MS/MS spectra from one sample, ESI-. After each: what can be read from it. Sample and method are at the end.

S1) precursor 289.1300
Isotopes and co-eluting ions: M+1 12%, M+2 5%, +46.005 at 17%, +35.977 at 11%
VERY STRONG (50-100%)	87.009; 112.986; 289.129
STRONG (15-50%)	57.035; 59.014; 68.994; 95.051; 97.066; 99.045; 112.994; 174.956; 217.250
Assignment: Tentative composition C13H21O7-. This ion alone may not settle the call. Eluted at 13.8 min. Energy setting: 28.
Assigned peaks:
m/z 57.035 C3H5O-
m/z 59.014 C2H3O2-
m/z 87.009 C3H3O3-
m/z 95.051 C6H7O- loss of C7H14O6
m/z 97.066 C6H9O- loss of C7H12O6
m/z 99.045 C5H7O2- loss of C8H14O5
m/z 289.129 precursor

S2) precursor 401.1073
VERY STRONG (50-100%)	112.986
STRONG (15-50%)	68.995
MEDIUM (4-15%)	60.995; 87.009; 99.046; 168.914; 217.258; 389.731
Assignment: Fragments with one fitting formula: 99.046 C5H7O2-, 87.009 C3H3O3-. No confident formula. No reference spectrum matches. The spectrum may be mixed. Eluted at 14.0 min. Energy setting: 28.

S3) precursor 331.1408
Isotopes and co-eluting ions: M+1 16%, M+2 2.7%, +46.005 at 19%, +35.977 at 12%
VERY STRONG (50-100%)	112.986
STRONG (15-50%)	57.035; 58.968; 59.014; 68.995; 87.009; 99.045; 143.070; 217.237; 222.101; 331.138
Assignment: Tentative composition C15H23O8-. This ion alone may not settle the call. Eluted at 13.7 min. Energy setting: 28.

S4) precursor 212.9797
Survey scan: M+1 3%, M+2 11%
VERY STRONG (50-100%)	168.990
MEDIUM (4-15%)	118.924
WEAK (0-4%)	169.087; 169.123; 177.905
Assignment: [M-H]- of C4HF7O2; best candidate, uncertain: PFBA, O=C(O)C(F)(F)C(F)(F)C(F)(F)F. Eluted at 13.8 min. Energy setting: 28.
Candidates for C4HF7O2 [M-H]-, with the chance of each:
57% PFBA, O=C(O)C(F)(F)C(F)(F)C(F)(F)F
43% something else
Assigned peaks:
m/z 168.990 C3F7- loss of CO2

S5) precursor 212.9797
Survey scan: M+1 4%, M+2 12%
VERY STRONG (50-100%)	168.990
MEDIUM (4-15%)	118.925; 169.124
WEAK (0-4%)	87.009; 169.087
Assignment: [M-H]- of C4HF7O2; best candidate, uncertain: PFBA, O=C(O)C(F)(F)C(F)(F)C(F)(F)F. Eluted at 13.9 min. Energy setting: 28.
Candidates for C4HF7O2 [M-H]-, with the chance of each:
57% PFBA, O=C(O)C(F)(F)C(F)(F)C(F)(F)F
43% something else
Assigned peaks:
m/z 168.990 C3F7- loss of CO2

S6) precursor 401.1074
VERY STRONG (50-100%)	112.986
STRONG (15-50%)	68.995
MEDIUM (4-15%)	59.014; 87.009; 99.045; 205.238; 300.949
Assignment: Fragments with one fitting formula: 99.045 C5H7O2-, 87.009 C3H3O3-, 59.014 C2H3O2-. No confident formula. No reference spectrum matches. The spectrum may be mixed. Eluted at 13.8 min. Energy setting: 28.

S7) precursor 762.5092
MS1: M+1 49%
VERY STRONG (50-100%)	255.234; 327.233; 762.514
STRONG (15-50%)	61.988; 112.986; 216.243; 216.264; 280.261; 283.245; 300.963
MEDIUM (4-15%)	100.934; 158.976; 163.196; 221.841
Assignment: The ion is C43H73NO8P-. A better scan would help confirm this. Eluted at 13.8 min. Energy setting: 28.

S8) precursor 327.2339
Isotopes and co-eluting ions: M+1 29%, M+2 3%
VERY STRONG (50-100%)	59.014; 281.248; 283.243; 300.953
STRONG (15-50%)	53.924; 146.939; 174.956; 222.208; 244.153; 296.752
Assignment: Losses from the precursor: CO2 to 283.243. Fragments with one fitting formula: 59.014 C2H3O2-. No confident formula. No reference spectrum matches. Eluted at 13.9 min. Energy setting: 28.

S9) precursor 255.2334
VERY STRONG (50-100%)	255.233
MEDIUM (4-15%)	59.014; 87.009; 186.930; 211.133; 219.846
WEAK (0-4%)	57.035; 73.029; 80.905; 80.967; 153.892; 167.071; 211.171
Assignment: Tentative composition C16H31O2-. Possibly formed in the source. The spectrum may be mixed. Eluted at 14.0 min. Energy setting: 28.

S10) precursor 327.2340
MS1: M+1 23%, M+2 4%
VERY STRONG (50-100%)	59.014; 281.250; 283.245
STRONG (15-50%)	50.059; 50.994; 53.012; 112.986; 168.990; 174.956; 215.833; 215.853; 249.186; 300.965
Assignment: Losses from the precursor: CO2 to 283.245, C6H6 to 249.186. Fragments with one fitting formula: 59.014 C2H3O2-. No confident formula. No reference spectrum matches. Eluted at 13.8 min. Energy setting: 28.

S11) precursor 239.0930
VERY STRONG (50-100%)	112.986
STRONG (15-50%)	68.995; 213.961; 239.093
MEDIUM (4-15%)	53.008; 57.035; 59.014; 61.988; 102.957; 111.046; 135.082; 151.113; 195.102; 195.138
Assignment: The ion is C12H15O5-. This ion alone may not settle the call. Much of the strong signal is not assigned to this ion. The spectrum may be mixed. Eluted at 14.0 min. Energy setting: 28.

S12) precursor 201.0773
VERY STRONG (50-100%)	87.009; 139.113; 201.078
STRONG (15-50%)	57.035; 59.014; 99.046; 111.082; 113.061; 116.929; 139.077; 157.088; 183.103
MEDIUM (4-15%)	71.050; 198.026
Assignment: Tentative composition C9H13O5-. A better scan would help confirm this. The spectrum may be mixed. Eluted at 13.8 min. Energy setting: 28.
Assigned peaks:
m/z 57.035 C3H5O- loss of C6H8O4
m/z 59.014 C2H3O2- loss of C7H10O3
m/z 71.050 C4H7O- loss of C5H6O4
m/z 87.009 C3H3O3- loss of C6H10O2
m/z 99.046 C5H7O2- loss of C4H6O3
m/z 111.082 C7H11O- loss of C2H2O4
m/z 113.061 C6H9O2- loss of C3H4O3
m/z 139.077 C8H11O2- loss of CH2O3
m/z 157.088 C8H13O3- loss of CO2
m/z 201.078 precursor

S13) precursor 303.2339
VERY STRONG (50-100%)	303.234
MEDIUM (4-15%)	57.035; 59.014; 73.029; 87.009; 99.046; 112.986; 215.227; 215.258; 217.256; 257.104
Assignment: Tentative composition C20H31O2-. A better scan would help confirm this. The spectrum may be mixed. Eluted at 13.9 min. Energy setting: 28.

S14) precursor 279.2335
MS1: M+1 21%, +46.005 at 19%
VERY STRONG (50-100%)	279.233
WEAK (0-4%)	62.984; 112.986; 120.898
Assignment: Tentative composition C18H31O2-. Eluted at 13.9 min. Energy setting: 28.

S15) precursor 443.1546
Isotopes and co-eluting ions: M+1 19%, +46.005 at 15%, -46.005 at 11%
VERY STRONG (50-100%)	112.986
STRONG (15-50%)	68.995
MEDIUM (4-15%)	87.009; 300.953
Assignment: Tentative composition C18H28NaO11-. This ion alone may not settle the call. Eluted at 14.0 min. Energy setting: 28.
Assigned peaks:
m/z 87.009 C3H3O3-
m/z 112.986 C2H2NaO4-

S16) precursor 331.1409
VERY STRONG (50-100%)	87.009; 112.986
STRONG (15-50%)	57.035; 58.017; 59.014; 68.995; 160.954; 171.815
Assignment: Fragments with one fitting formula: 87.009 C3H3O3-, 59.014 C2H3O2-, 57.035 C3H5O-. No confident formula. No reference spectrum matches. The spectrum may be mixed. Eluted at 13.9 min. Energy setting: 28.

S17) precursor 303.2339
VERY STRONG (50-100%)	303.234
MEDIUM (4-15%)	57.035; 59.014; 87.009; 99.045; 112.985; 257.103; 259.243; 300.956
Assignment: Tentative composition C20H31O2-. A better scan would help confirm this. The spectrum may be mixed. Eluted at 14.1 min. Energy setting: 28.

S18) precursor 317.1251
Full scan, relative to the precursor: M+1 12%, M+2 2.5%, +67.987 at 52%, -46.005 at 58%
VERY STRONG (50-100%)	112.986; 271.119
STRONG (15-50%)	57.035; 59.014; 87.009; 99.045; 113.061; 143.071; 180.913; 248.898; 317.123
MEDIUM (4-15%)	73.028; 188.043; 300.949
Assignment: The ion is C14H21O8-. This ion alone may not settle the call. Eluted at 13.8 min. Energy setting: 28.
Assigned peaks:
m/z 57.035 C3H5O-
m/z 59.014 C2H3O2-
m/z 87.009 C3H3O3-
m/z 99.045 C5H7O2-
m/z 113.061 C6H9O2-
m/z 143.071 C7H11O3- loss of C7H10O5
m/z 271.119 C13H19O6- loss of CH2O2
m/z 317.123 precursor

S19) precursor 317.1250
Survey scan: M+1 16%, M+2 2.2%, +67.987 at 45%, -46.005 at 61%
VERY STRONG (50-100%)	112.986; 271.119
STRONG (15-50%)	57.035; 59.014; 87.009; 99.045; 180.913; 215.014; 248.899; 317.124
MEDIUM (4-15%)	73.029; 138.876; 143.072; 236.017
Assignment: Tentative composition C14H21O8-. This ion alone may not settle the call. Eluted at 14.0 min. Energy setting: 28.
Assigned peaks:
m/z 57.035 C3H5O-
m/z 59.014 C2H3O2-
m/z 73.029 C3H5O2-
m/z 87.009 C3H3O3-
m/z 99.045 C5H7O2-
m/z 143.072 C7H11O3- loss of C7H10O5
m/z 271.119 C13H19O6- loss of CH2O2
m/z 317.124 precursor

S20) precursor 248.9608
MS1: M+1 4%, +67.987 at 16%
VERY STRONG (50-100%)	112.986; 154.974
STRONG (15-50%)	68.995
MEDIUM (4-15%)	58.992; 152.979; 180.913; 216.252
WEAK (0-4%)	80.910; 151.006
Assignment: Reads as inorganic or metal-containing ion. Eluted at 14.0 min. Energy setting: 28.

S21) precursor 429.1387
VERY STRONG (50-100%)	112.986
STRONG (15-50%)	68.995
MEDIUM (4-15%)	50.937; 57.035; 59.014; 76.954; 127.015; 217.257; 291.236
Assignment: Fragments with one fitting formula: 59.014 C2H3O2-, 57.035 C3H5O-. No confident formula. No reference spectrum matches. The spectrum may be mixed. Eluted at 14.1 min. Energy setting: 28.

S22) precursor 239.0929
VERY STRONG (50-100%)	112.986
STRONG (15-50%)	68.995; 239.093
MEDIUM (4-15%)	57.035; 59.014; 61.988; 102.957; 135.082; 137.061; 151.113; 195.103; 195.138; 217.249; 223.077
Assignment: The ion is C12H15O5-. This ion alone may not settle the call. Much of the strong signal is not assigned to this ion. The spectrum may be mixed. Eluted at 13.8 min. Energy setting: 28.

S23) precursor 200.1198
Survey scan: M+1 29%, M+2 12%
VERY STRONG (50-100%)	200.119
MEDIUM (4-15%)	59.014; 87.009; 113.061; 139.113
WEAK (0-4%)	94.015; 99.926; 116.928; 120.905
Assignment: Fragments with one fitting formula: 139.113 C9H15O-. No confident formula. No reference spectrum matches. Eluted at 13.8 min. Energy setting: 28.

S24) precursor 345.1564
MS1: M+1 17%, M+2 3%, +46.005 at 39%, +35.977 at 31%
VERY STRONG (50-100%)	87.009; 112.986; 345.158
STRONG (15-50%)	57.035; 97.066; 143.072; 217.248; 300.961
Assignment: Reads as magnesium adduct ion (MgC15H28NO4Cl-). Eluted at 13.8 min. Energy setting: 28.

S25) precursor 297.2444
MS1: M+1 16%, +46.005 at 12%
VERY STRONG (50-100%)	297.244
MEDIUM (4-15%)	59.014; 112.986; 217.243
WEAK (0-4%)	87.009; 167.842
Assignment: Tentative composition C18H33O3-. Eluted at 13.9 min. Energy setting: 28.

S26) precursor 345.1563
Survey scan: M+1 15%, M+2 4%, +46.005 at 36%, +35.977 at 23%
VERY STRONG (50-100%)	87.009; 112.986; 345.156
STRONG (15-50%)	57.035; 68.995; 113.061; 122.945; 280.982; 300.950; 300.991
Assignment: Tentative composition C16H25O8-. A better scan would help confirm this. Much of the strong signal is not assigned to this ion. Eluted at 14.1 min. Energy setting: 28.

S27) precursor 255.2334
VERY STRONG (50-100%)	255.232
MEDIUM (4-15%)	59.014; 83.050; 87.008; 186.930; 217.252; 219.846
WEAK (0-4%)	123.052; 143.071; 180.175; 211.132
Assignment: The ion is C16H31O2-. The spectrum may be mixed. Eluted at 13.8 min. Energy setting: 28.

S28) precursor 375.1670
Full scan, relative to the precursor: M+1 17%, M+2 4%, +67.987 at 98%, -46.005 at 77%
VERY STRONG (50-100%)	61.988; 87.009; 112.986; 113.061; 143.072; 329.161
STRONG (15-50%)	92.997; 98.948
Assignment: Tentative composition C17H27O9-. A better scan would help confirm this. Eluted at 13.9 min. Energy setting: 28.
Assigned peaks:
m/z 87.009 C3H3O3-
m/z 113.061 C6H9O2-
m/z 143.072 C7H11O3-
m/z 329.161 C16H25O7- loss of CH2O2

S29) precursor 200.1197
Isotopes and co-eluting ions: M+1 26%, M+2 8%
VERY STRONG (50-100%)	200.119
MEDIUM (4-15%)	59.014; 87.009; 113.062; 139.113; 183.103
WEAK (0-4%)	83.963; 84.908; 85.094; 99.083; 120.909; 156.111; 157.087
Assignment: No confident formula. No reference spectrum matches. Eluted at 13.9 min. Energy setting: 28.

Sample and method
Species: Mus musculus
MS platform: Thermo Q Exactive HF hybrid Orbitrap
Preparation in this study: Liver homogenised in PBS, SPLASH internal standards, Bligh-Dyer extraction, resuspended in methanol:chloroform 9:1; Vanquish UHPLC with Q Exactive HF, data-dependent acquisition, positive and negative ESI.
Sample: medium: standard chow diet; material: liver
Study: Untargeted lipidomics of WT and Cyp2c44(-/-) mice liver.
